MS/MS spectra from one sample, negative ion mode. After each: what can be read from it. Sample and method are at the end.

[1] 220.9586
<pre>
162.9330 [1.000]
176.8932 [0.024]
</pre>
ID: Ion formula probably C8H5Cl2O3-. What was isolated is the M+2 isotope of that ion. Retention 3.5 min. Energy setting: 35.

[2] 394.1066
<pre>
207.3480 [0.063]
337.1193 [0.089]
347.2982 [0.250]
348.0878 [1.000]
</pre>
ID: Ion formula probably C17H20N3O6S-. This ion alone may not settle the call. Retention 3.5 min. Energy setting: 35.

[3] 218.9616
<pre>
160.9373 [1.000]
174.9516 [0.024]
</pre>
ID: Ion formula probably C8H5Cl2O3-. Some main peaks are unassigned, so the spectrum may be mixed. Retention 3.4 min. Energy setting: 35.

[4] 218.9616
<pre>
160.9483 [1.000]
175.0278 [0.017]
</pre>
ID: Ion formula probably C8H5Cl2O3-. Some main peaks are unassigned, so the spectrum may be mixed. Retention 3.5 min. Energy setting: 35.

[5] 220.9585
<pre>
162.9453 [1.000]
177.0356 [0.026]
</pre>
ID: Ion formula probably C8H5Cl2O3-. What was isolated is the M+2 isotope of that ion. Retention 3.5 min. Energy setting: 35.

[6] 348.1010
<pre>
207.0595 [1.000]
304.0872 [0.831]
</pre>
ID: Tentatively Ampicillin, CC1(C)SC2C(NC(=O)C(N)c3ccccc3)C(=O)N2C1C(=O)O or a related isomer (C16H19N3O4S, [M-H]-). This scan alone may not settle the call. Retention 3.4 min. Energy setting: 35.
Peak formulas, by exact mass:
- 207.0595 C10H11N2OS-
Chance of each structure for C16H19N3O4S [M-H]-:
- Ampicillin, CC1(C)SC2C(NC(=O)C(N)c3ccccc3)C(=O)N2C1C(=O)O (0.56)
- CC1(C)SC2CN(NC(=O)Cc3ccccc3)C(=O)N2C1C(=O)O (0.06)
- Penicillin T, CC1(C)SC2C(NC(=O)Cc3ccc(N)cc3)C(=O)N2C1C(=O)O (0.06)
- cephradine, CC1=C(C(=O)O)N2C(=O)C(NC(=O)C(N)C3=CCC=CC3)C2SC1 (0.04)
- something else (0.28)

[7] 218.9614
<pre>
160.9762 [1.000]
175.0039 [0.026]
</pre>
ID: Ion formula probably C8H5Cl2O3-. This scan alone may not settle the call. Some main peaks are unassigned, so the spectrum may be mixed. Retention 3.5 min. Energy setting: 35.

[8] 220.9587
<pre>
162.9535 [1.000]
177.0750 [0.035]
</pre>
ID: Ion formula C8H5Cl2O3-; adduct and structure open. What was isolated is the M+2 isotope of that ion. Retention 3.3 min. Energy setting: 35.

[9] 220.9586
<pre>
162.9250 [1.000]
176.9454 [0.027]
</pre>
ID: Ion formula C8H5Cl2O3-; adduct and structure open. What was isolated is the M+2 isotope of that ion. Retention 3.3 min. Energy setting: 35.

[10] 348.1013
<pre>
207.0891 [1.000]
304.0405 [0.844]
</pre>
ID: Tentatively Ampicillin, CC1(C)SC2C(NC(=O)C(N)c3ccccc3)C(=O)N2C1C(=O)O or a related isomer (C16H19N3O4S, [M-H]-). This scan alone may not settle the call. Retention 3.4 min. Energy setting: 35.
Peak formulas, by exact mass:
- 304.0405 C13H10N3O4S-
Chance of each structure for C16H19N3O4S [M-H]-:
- Ampicillin, CC1(C)SC2C(NC(=O)C(N)c3ccccc3)C(=O)N2C1C(=O)O (0.68)
- Penicillin T, CC1(C)SC2C(NC(=O)Cc3ccc(N)cc3)C(=O)N2C1C(=O)O (0.03)
- something else (0.29)

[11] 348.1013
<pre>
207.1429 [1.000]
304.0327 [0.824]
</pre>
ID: Ion formula probably C16H18N3O4S-. This scan alone may not settle the call. Some main peaks are unassigned, so the spectrum may be mixed. Retention 3.4 min. Energy setting: 35.

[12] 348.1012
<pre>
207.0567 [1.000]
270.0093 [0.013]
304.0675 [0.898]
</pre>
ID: Tentatively Ampicillin, CC1(C)SC2C(NC(=O)C(N)c3ccccc3)C(=O)N2C1C(=O)O or a related isomer (C16H19N3O4S, [M-H]-). Retention 3.5 min. Energy setting: 35.
Peak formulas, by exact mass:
- 207.0567 C13H7N2O-
- 304.0675 C15H14NO4S-
Chance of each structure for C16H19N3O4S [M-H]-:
- Ampicillin, CC1(C)SC2C(NC(=O)C(N)c3ccccc3)C(=O)N2C1C(=O)O (0.45)
- Penicillin T, CC1(C)SC2C(NC(=O)Cc3ccc(N)cc3)C(=O)N2C1C(=O)O (0.07)
- something else (0.48)

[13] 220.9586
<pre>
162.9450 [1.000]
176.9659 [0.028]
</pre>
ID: Ion formula probably C8H5Cl2O3-. What was isolated is the M+2 isotope of that ion. Retention 3.4 min. Energy setting: 35.

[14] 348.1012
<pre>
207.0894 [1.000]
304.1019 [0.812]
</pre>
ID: Tentatively Ampicillin, CC1(C)SC2C(NC(=O)C(N)c3ccccc3)C(=O)N2C1C(=O)O or a related isomer (C16H19N3O4S, [M-H]-). This scan alone may not settle the call. Retention 3.3 min. Energy setting: 35.
Chance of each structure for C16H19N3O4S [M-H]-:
- Ampicillin, CC1(C)SC2C(NC(=O)C(N)c3ccccc3)C(=O)N2C1C(=O)O (0.68)
- Penicillin T, CC1(C)SC2C(NC(=O)Cc3ccc(N)cc3)C(=O)N2C1C(=O)O (0.03)
- something else (0.29)

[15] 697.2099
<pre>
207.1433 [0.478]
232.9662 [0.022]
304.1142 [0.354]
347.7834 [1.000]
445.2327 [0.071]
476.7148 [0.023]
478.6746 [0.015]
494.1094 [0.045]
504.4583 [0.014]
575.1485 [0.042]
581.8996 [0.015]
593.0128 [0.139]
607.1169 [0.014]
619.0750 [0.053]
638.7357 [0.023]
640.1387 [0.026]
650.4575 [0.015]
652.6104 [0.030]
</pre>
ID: Ion formula probably C32H37N6O8S2-. This ion alone may not settle the call. Some main peaks are unassigned, so the spectrum may be mixed. Retention 3.5 min. Energy setting: 35.

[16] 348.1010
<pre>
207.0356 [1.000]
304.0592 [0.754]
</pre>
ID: Tentatively Ampicillin, CC1(C)SC2C(NC(=O)C(N)c3ccccc3)C(=O)N2C1C(=O)O or a related isomer (C16H19N3O4S, [M-H]-). This scan alone may not settle the call. Retention 3.5 min. Energy setting: 35.
Chance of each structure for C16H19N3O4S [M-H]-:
- Ampicillin, CC1(C)SC2C(NC(=O)C(N)c3ccccc3)C(=O)N2C1C(=O)O (0.56)
- CC1(C)SC2CN(NC(=O)Cc3ccccc3)C(=O)N2C1C(=O)O (0.06)
- Penicillin T, CC1(C)SC2C(NC(=O)Cc3ccc(N)cc3)C(=O)N2C1C(=O)O (0.06)
- cephradine, CC1=C(C(=O)O)N2C(=O)C(NC(=O)C(N)C3=CCC=CC3)C2SC1 (0.04)
- something else (0.28)

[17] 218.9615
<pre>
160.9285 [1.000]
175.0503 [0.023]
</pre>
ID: Ion formula C8H5Cl2O3-; adduct and structure open. This scan alone may not settle the call. Some main peaks are unassigned, so the spectrum may be mixed. Retention 3.5 min. Energy setting: 35.

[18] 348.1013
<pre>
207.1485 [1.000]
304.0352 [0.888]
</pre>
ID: Ion formula probably C16H18N3O4S-. This scan alone may not settle the call. Some main peaks are unassigned, so the spectrum may be mixed. Retention 3.4 min. Energy setting: 35.

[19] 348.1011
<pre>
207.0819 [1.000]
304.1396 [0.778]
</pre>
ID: Tentatively Ampicillin, CC1(C)SC2C(NC(=O)C(N)c3ccccc3)C(=O)N2C1C(=O)O or a related isomer (C16H19N3O4S, [M-H]-). This scan alone may not settle the call. Retention 3.5 min. Energy setting: 35.
Chance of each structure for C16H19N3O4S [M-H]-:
- Ampicillin, CC1(C)SC2C(NC(=O)C(N)c3ccccc3)C(=O)N2C1C(=O)O (0.56)
- CC1(C)SC2CN(NC(=O)Cc3ccccc3)C(=O)N2C1C(=O)O (0.06)
- Penicillin T, CC1(C)SC2C(NC(=O)Cc3ccc(N)cc3)C(=O)N2C1C(=O)O (0.06)
- cephradine, CC1=C(C(=O)O)N2C(=O)C(NC(=O)C(N)C3=CCC=CC3)C2SC1 (0.04)
- something else (0.28)

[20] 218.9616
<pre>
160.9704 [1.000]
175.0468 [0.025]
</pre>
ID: Ion formula probably C8H5Cl2O3-. Some main peaks are unassigned, so the spectrum may be mixed. Retention 3.4 min. Energy setting: 35.

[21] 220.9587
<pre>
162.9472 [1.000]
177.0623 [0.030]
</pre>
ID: Ion formula C8H5Cl2O3-; adduct and structure open. What was isolated is the M+2 isotope of that ion. Retention 3.4 min. Energy setting: 35.

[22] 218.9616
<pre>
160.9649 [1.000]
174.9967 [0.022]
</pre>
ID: Ion formula C8H5Cl2O3-; adduct and structure open. This scan alone may not settle the call. Some main peaks are unassigned, so the spectrum may be mixed. Retention 3.4 min. Energy setting: 35.

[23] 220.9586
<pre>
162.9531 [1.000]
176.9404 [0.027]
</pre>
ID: Ion formula C8H5Cl2O3-; adduct and structure open. What was isolated is the M+2 isotope of that ion. Retention 3.4 min. Energy setting: 35.

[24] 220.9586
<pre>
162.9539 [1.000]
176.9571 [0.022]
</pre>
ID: Ion formula C8H5Cl2O3-; adduct and structure open. What was isolated is the M+2 isotope of that ion. Retention 3.5 min. Energy setting: 35.

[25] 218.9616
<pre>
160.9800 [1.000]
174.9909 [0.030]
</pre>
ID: Ion formula probably C8H5Cl2O3-. Some main peaks are unassigned, so the spectrum may be mixed. Retention 3.3 min. Energy setting: 35.

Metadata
Listed for the study as a whole: Jatropha curcas, blank sample
Acquired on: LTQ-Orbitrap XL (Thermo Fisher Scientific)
Sample metadata: isolate: KDRI2022_SE15_JC0002; tissue: fruit; organism: Jatropha curcas; dev stage: stage 2
Study: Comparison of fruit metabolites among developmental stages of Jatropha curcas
